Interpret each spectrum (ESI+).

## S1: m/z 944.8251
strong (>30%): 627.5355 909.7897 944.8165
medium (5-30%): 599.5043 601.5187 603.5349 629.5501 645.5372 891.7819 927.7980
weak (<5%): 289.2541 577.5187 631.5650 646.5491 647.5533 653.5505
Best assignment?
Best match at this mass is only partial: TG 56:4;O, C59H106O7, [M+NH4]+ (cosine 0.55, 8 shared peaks). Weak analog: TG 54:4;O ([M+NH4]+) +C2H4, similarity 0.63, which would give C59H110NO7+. No formula scored well. Losses from the precursor: NH3 to 927.7980, H2O + NH3 to 909.7897. RT 9.4 min.

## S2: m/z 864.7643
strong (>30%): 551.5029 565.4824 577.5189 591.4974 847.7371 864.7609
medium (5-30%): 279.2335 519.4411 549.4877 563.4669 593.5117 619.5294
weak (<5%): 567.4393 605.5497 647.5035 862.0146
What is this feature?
Best ion formula, uncertain: C53H102NO7+. RT 9.4 min.
Peak assignments: 864.7609 C53H102NO7+ (precursor); 847.7371 C53H99O7+ (loss of NH3); 619.5294 C39H71O5+; 591.4974 C37H67O5+; 577.5189 C37H69O4+; 565.4824 C35H65O5+; 563.4669 C35H63O5+; 551.5029 C35H67O4+; 549.4877 C35H65O4+; 519.4411 C33H59O4+; 279.2335 C18H31O2+

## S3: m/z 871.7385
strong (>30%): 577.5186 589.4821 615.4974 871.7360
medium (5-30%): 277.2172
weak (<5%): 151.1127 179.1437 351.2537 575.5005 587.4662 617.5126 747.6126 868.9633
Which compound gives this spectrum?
Best ion formula, uncertain: C55H99O7+. RT 9.4 min.
Peak assignments: 871.7360 C55H99O7+ (precursor); 615.4974 C39H67O5+; 589.4821 C37H65O5+; 587.4662 C37H63O5+; 577.5186 C37H69O4+; 277.2172 C18H29O2+

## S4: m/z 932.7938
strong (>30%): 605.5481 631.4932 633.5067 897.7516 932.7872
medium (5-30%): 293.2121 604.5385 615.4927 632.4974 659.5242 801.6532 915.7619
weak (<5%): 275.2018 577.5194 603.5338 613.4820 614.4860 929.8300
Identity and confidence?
Best ion formula, uncertain: C57H106NO8+. RT 9.3 min.
Peak assignments: 932.7872 C57H106NO8+ (precursor); 915.7619 C57H103O8+ (loss of NH3); 897.7516 C57H101O7+ (loss of H2O + NH3); 659.5242 C41H71O6+; 633.5067 C39H69O6+; 631.4932 C39H67O6+; 603.5338 C39H71O4+; 577.5194 C37H69O4+; 293.2121 C18H29O3+

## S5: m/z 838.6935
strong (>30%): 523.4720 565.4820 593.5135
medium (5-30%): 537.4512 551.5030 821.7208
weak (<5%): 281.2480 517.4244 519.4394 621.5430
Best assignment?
Best ion formula, uncertain: C53H92NO6+. RT 9.3 min.
Peak assignments: 593.5135 C37H69O5+; 565.4820 C35H65O5+; 551.5030 C35H67O4+; 537.4512 C33H61O5+; 523.4720 C33H63O4+

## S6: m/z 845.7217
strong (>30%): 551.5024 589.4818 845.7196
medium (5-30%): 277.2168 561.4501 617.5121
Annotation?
Best ion formula, uncertain: C53H97O7+. RT 9.3 min.
Peak assignments: 845.7196 C53H97O7+ (precursor); 617.5121 C39H69O5+; 589.4818 C37H65O5+; 561.4501 C35H61O5+; 551.5024 C35H67O4+; 277.2168 C18H29O2+

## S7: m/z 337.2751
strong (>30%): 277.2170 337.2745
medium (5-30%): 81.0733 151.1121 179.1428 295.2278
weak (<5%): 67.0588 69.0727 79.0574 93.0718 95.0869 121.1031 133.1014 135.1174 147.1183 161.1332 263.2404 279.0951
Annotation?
Probably FA 21:3;O, C21H36O3, as [M+H]+. RT 9.4 min.
Peak assignments: 337.2745 C21H37O3+ (precursor); 295.2278 C18H31O3+ (loss of C3H6); 277.2170 C18H29O2+ (loss of C3H8O); 179.1428 C12H19O+; 161.1332 C12H17+; 151.1121 C10H15O+; 135.1174 C10H15+; 133.1014 C10H13+

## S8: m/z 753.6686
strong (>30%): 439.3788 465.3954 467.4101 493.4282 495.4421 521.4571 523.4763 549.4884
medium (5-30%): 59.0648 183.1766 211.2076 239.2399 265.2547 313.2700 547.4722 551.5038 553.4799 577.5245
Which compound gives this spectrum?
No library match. Ranked ion formulas (unconfirmed): C45H89N2O6+ (score 0.13, explains 78%). RT 9.4 min.

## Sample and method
Source: Homo sapiens
Material: white subcutaneous adipose tissue
Method: QTOF positive mode
Title: Metabolomics Workbench ST000662 - GNPS - Lipidomics of hormone-sensitive lipase variants
Tags: Metabolomics Workbench, ST000662, MS analysis
